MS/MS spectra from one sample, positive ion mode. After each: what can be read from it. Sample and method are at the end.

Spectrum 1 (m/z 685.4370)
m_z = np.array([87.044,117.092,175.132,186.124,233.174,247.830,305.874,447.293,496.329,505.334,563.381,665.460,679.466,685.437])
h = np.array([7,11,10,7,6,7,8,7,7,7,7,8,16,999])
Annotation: Ion formula probably C42H63NaO4P+. Another ion of the same compound would help confirm this. Observed at 10.3 min.

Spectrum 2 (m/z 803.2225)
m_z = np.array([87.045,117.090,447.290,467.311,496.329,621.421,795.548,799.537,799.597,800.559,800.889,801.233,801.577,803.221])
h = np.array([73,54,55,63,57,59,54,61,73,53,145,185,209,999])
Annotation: Low-mass fragments fit 87.045 C4H7O2+. Formula: undetermined. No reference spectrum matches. Observed at 10.3 min.

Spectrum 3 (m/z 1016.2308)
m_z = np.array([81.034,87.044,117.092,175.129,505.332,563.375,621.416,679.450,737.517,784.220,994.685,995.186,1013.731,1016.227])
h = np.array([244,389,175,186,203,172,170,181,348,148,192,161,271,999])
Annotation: Low-mass fragments fit 117.092 C6H13O2+, 87.044 C4H7O2+, 81.034 C5H5O+. Formula: undetermined. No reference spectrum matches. Observed at 10.2 min.

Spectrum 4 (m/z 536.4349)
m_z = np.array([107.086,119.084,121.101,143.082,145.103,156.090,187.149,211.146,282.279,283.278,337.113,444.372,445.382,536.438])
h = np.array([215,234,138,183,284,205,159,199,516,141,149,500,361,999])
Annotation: Low-mass fragments fit 121.101 C9H13+, 107.086 C8H11+. Formula: undetermined. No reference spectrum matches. Observed at 10.1 min.

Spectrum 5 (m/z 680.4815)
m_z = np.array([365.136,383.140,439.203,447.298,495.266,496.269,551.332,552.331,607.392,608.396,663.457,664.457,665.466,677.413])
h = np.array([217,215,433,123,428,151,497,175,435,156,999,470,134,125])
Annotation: Ion formula probably C42H67NO4P+. A better scan would help confirm this. Observed at 10.3 min.

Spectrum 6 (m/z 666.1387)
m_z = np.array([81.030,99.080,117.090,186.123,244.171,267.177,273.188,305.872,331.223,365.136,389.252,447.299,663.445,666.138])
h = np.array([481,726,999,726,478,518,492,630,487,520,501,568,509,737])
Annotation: Reads as inorganic or metal-containing ion. A better scan would help confirm this. (p = 0.78). Observed at 10.0 min.

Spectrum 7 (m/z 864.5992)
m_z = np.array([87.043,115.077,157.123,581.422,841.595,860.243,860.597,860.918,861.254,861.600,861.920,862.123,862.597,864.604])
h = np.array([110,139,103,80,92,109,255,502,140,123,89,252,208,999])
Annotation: Low-mass fragments fit 157.123 C9H17O2+, 87.043 C4H7O2+. Formula: undetermined. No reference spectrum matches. Observed at 9.9 min.

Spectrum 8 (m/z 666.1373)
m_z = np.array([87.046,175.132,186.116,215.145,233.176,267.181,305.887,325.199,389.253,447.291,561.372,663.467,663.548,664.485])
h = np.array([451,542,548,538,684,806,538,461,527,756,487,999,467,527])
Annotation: Reads as inorganic or metal-containing ion. A better scan would help confirm this. (p = 0.76). Observed at 9.9 min.

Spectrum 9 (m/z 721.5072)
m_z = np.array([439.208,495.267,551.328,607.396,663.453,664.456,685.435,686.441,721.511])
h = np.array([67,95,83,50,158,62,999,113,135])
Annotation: Ion formula probably C44H70N2O4P+. Another ion of the same compound would help confirm this. Some main peaks are unassigned, so the spectrum may be mixed. Observed at 10.3 min.

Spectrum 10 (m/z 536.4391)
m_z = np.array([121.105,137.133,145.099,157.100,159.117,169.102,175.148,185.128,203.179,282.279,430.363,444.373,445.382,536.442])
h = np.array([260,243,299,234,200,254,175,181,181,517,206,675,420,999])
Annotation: Low-mass fragments fit 169.102 C13H13+, 159.117 C12H15+, 137.133 C10H17+. Formula: undetermined. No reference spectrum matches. Observed at 10.0 min.

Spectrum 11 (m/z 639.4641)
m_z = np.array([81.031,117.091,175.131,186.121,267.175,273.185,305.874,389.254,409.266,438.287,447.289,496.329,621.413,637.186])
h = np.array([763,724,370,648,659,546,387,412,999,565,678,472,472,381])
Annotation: Low-mass fragments fit 117.091 C6H13O2+. Formula: undetermined. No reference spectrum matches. Observed at 9.8 min.

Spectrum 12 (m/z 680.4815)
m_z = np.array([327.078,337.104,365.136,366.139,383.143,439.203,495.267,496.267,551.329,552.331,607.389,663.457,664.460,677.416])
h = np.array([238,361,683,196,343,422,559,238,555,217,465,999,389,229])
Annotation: Ion formula probably C42H67NO4P+. Observed at 10.3 min.

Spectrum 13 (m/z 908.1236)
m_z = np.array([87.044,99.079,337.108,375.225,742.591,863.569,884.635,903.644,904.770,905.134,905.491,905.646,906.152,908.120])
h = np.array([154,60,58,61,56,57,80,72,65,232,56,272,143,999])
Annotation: Low-mass fragments fit 87.044 C4H7O2+. Formula: undetermined. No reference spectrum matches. Observed at 10.2 min.

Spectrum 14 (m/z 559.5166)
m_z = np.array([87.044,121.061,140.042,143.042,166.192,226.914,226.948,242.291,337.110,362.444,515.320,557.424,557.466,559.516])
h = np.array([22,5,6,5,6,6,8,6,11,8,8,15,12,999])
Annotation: Composition C34H68N2NaO2+; not identified further. Another ion of the same compound would help confirm this. Observed at 10.4 min.

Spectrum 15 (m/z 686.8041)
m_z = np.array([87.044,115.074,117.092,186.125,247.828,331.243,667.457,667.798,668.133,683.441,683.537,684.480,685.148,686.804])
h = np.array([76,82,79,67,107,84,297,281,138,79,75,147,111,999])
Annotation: Low-mass fragments fit 117.092 C6H13O2+, 87.044 C4H7O2+. Formula: undetermined. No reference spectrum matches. Observed at 10.1 min.

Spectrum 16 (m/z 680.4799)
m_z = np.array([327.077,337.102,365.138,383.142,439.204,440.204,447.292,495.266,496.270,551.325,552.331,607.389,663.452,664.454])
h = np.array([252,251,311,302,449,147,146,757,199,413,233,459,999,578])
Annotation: Likely Tris(2,4-di-tert-butylphenyl)phosphate, CC(C)(C)c1ccc(OP(=O)(Oc2ccc(C(C)(C)C)cc2C(C)(C)C)Oc2ccc(C(C)(C)C)cc2C(C)(C)C)c(C(C)(C)C)c1 (C42H63O4P, [M+NH4]+). Likely class: Organic phosphoric acids and derivatives. A better scan would help confirm this. (p = 0.74). Observed at 10.3 min.
Assigned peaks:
327.077: C18H16O4P+
383.142: C22H24O4P+
439.204: C26H32O4P+
495.266: C30H40O4P+ (loss of C12H27N)
551.325: C34H48O4P+ (loss of C8H19N)
607.389: C38H56O4P+ (loss of C4H11N)
663.452: C42H64O4P+ (loss of NH3)
Candidates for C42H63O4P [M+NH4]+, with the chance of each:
Tris(2,4-di-tert-butylphenyl)phosphate, CC(C)(C)c1ccc(OP(=O)(Oc2ccc(C(C)(C)C)cc2C(C)(C)C)Oc2ccc(C(C)(C)C)cc2C(C)(C)C)c(C(C)(C)C)c1, p=0.74
not listed, p=0.26

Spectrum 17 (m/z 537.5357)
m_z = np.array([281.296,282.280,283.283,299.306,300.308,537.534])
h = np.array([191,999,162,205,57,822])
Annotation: [M+H]+ of C34H68N2O2; a weak lead is N-[2-(hexadecanoylamino)ethyl]hexadecanamide, CCCCCCCCCCCCCCCC(=O)NCCNC(=O)CCCCCCCCCCCCCCC or something close to it. Likely class: Fatty Acyls. (p = 0.68). Observed at 10.5 min.
Assigned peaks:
281.296: C18H37N2+
282.280: C18H36NO+
299.306: C18H39N2O+
537.534: precursor
Candidates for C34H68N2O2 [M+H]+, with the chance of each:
N-[2-(hexadecanoylamino)ethyl]hexadecanamide, CCCCCCCCCCCCCCCC(=O)NCCNC(=O)CCCCCCCCCCCCCCC, p=0.68
not listed, p=0.32

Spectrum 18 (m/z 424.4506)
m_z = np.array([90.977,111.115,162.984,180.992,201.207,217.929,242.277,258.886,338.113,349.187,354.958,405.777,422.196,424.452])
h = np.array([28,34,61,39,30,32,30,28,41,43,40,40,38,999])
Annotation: Ion formula probably C28H58NO+. A better scan would help confirm this. Observed at 9.9 min.

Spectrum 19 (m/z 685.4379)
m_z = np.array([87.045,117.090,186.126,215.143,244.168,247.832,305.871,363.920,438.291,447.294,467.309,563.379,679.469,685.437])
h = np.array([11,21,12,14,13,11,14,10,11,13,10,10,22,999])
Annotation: Ion formula probably C42H63NaO4P+. Another ion of the same compound would help confirm this. Observed at 10.3 min.

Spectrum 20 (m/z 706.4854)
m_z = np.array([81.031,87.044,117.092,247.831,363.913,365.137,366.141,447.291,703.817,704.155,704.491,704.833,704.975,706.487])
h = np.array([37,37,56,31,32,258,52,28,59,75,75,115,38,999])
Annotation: Low-mass fragments fit 117.092 C6H13O2+, 87.044 C4H7O2+. Formula: undetermined. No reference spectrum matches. Observed at 10.5 min.

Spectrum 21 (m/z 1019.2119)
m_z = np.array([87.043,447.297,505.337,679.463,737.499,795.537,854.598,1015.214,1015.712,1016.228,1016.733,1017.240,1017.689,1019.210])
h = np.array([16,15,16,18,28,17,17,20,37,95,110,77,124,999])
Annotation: Low-mass fragments fit 87.043 C4H7O2+. Formula: undetermined. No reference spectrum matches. Observed at 10.4 min.

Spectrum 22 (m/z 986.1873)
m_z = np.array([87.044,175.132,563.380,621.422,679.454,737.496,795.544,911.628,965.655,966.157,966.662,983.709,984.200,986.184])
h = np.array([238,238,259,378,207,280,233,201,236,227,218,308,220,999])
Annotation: Low-mass fragments fit 87.044 C4H7O2+. Formula: undetermined. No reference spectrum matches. Observed at 10.1 min.

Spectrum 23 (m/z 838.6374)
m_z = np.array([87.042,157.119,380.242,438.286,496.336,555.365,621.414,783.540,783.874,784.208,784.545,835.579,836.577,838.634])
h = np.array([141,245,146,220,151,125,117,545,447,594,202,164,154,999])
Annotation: Ion formula probably C46H89NNaO10+. Another ion of the same compound would help confirm this. Some main peaks are unassigned, so the spectrum may be mixed. Observed at 9.9 min.

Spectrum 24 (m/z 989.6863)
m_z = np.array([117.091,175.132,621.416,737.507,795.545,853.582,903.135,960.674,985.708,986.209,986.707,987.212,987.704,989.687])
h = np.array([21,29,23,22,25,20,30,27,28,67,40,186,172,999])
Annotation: Low-mass fragments fit 117.091 C6H13O2+. Formula: undetermined. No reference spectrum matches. Observed at 9.9 min.

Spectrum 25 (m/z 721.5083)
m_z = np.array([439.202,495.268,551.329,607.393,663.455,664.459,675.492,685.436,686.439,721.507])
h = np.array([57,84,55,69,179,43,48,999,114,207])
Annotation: Ion formula probably C44H70N2O4P+. Another ion of the same compound would help confirm this. Some main peaks are unassigned, so the spectrum may be mixed. Observed at 10.3 min.

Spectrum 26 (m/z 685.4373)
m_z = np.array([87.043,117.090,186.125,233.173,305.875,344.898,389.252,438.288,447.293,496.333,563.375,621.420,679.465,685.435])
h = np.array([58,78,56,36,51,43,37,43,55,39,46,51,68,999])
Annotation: Ion formula probably C42H63NaO4P+. Another ion of the same compound would help confirm this. Observed at 10.3 min.

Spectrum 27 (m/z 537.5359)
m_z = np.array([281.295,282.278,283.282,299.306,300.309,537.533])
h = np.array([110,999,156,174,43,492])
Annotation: [M+H]+ of C34H68N2O2; a weak lead is N-[2-(hexadecanoylamino)ethyl]hexadecanamide, CCCCCCCCCCCCCCCC(=O)NCCNC(=O)CCCCCCCCCCCCCCC or something close to it. A better scan would help confirm this. (p = 0.70). Observed at 10.4 min.
Assigned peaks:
281.295: C18H37N2+
282.278: C18H36NO+
299.306: C18H39N2O+
537.533: precursor
Candidates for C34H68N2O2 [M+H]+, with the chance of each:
N-[2-(hexadecanoylamino)ethyl]hexadecanamide, CCCCCCCCCCCCCCCC(=O)NCCNC(=O)CCCCCCCCCCCCCCC, p=0.70
not listed, p=0.30

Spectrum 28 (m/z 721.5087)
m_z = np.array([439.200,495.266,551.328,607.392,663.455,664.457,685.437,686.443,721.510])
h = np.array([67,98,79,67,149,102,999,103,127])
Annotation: Ion formula probably C44H70N2O4P+. Another ion of the same compound would help confirm this. Some main peaks are unassigned, so the spectrum may be mixed. Observed at 10.3 min.

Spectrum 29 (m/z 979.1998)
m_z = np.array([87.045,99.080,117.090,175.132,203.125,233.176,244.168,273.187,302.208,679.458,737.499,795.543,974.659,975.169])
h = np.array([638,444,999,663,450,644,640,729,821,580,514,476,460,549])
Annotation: Low-mass fragments fit 87.045 C4H7O2+. Formula: undetermined. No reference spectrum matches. Observed at 10.0 min.

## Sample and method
Organism: Homo sapiens
MS platform: maXis
Preparation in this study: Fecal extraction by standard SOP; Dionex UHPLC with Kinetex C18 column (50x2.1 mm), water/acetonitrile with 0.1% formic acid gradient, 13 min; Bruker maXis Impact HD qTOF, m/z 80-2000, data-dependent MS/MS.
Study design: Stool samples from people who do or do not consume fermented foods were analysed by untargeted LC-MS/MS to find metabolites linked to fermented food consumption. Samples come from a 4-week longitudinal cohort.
Sample metadata: material: feces
Title: Danone fermentation study
MassIVE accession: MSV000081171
